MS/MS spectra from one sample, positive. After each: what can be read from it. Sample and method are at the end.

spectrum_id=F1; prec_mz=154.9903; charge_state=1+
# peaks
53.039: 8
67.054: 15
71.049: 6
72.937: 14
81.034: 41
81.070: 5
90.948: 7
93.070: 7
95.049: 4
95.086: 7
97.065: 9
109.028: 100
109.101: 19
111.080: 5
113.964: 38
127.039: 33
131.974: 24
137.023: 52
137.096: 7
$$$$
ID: Likely iron adduct ion: FeC4H7N2O+. Observed at 2.8 min.

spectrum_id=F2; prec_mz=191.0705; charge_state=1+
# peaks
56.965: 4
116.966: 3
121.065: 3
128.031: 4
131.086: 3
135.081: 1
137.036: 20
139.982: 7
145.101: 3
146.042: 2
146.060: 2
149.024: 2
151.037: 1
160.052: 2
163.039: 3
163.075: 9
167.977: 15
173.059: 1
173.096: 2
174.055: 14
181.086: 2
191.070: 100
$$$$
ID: Likely calcium adduct ion: CaC5H15N2O3+. Observed at 2.8 min.

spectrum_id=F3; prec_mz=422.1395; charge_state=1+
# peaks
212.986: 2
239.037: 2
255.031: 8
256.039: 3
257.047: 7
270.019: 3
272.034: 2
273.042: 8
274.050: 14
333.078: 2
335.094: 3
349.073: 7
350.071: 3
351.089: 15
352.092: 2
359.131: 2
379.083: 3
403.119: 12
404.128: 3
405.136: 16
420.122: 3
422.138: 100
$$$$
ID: Likely iron adduct ion: FeC17H33NO5Cl+. Observed at 3.1 min.

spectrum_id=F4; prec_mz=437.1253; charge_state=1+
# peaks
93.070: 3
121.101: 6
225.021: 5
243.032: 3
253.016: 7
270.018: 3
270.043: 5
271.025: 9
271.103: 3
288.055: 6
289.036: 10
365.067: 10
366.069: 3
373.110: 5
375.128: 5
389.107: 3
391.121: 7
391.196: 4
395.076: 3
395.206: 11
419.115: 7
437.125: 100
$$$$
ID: Mass differences fit H2O to 419.115, CH2O2 to 391.121, CH2O2 + H2O to 373.110. By mass alone: 121.101 C9H13+, 93.070 C7H9+. Observed at 3.2 min.

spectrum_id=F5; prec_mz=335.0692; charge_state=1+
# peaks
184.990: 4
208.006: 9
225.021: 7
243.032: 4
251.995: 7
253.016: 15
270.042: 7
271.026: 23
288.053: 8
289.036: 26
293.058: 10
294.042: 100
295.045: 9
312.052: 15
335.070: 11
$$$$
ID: Likely iron adduct ion: FeC14H19N2O4+. Observed at 2.8 min.

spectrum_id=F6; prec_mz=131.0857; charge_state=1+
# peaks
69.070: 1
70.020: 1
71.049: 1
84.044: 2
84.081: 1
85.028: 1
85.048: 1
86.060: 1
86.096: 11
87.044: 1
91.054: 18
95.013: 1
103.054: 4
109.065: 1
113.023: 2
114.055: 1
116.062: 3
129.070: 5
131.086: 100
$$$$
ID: Mass differences fit C2H4 to 103.054. By mass alone: 129.070 C10H9+, 103.054 C8H7+, 91.054 C7H7+. Commonly read as 91.054 (benzyl or tropylium), though other structures fit. Observed at 3.0 min.

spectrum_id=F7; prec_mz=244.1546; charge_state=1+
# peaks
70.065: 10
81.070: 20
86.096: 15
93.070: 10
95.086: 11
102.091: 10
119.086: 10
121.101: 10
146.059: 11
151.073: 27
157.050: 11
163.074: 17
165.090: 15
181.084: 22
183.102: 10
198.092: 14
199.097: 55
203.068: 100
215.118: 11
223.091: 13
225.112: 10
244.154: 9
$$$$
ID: The ion is C12H22NO4+. This scan alone may not settle the call. Observed at 2.7 min.

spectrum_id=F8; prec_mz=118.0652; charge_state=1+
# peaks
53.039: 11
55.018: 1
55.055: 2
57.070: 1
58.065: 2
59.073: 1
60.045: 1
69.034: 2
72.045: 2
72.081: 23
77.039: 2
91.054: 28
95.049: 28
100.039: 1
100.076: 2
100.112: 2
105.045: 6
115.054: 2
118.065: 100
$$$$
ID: Best ion formula, uncertain: C8H8N+. Observed at 2.8 min.

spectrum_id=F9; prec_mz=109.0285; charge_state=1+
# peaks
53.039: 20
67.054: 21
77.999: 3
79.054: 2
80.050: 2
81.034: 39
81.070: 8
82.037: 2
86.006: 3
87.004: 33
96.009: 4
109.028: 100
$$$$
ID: [M+H-H2O]+ of C6H6O3; a weak lead is 5-Hydroxymethyl-2-furancarboxaldehyde, O=Cc1ccc(CO)o1 or something close to it. Observed at 2.8 min.

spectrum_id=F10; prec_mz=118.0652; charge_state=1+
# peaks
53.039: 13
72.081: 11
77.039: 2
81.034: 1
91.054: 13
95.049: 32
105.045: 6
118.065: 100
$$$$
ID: The ion is C8H8N+. Observed at 3.0 min.

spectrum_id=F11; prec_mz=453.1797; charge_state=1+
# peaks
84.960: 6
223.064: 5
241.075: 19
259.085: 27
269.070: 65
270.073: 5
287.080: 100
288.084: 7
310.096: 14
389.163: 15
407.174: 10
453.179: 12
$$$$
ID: Mass differences fit CH2O2 to 407.174, CH2O2 + H2O to 389.163. Observed at 3.1 min.

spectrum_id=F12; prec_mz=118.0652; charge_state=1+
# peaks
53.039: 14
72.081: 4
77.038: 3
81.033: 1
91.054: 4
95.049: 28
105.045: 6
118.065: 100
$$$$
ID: The ion is C8H8N+. Observed at 3.1 min.

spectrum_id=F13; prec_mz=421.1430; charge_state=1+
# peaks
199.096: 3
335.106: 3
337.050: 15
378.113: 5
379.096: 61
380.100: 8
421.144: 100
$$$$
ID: Mass differences fit C3H6 to 379.096. Tentative formulas, best first: C20H25N2O6S+ (score 0.71, explains 75%). If right, neutral C20H24N2O6S, [M+H]+. Under C20H25N2O6S+: assigned ions: 379.096 C17H19N2O6S+, 337.050 C14H13N2O6S+, 335.106 C16H19N2O4S+, 199.096 C10H15O4+. Observed at 2.8 min.

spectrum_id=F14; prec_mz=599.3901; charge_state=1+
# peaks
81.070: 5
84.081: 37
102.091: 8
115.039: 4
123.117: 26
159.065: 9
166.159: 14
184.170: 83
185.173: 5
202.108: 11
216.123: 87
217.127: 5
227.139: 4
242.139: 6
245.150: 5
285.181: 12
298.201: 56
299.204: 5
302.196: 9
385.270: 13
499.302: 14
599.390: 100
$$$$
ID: Best ion formula, uncertain: C31H55N2O9+. Observed at 2.7 min.
Peak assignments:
  599.390 C31H55N2O9+ (precursor)
  499.302 C25H43N2O8+
  385.270 C20H37N2O5+
  302.196 C15H28NO5+
  298.201 C16H28NO4+
  285.181 C14H25N2O4+
  245.150 C11H21N2O4+
  242.139 C12H20NO4+
  227.139 C11H19N2O3+
  216.123 C10H18NO4+
  202.108 C9H16NO4+
  184.170 C11H22NO+
  166.159 C11H20N+
  159.065 C7H11O4+
  123.117 C9H15+
  115.039 C5H7O3+
  102.091 C5H12NO+
  84.081 C5H10N+
  81.070 C6H9+

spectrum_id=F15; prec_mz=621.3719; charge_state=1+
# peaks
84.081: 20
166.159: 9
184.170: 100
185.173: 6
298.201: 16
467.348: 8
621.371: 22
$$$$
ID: By mass alone: 166.159 C11H20N+, 84.081 C5H10N+. Commonly read as 84.081 (lysine or pipecolate immonium), though other structures fit. Observed at 2.7 min.

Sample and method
Source: Alternaria
MS platform: Q Exactive
Study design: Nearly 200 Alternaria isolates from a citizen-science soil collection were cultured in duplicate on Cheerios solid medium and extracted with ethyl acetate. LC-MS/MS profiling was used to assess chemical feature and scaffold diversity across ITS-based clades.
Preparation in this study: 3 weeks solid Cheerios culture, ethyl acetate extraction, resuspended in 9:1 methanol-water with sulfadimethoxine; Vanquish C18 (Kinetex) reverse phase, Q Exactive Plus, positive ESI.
Time: 3 weeks
Extract: ethyl acetate
Material: fungal culture extract
Method: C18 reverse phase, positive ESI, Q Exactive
Project: Chemical and Genetic Fungal Diversity
Tags: LCMS, ALTERNARIA
MassIVE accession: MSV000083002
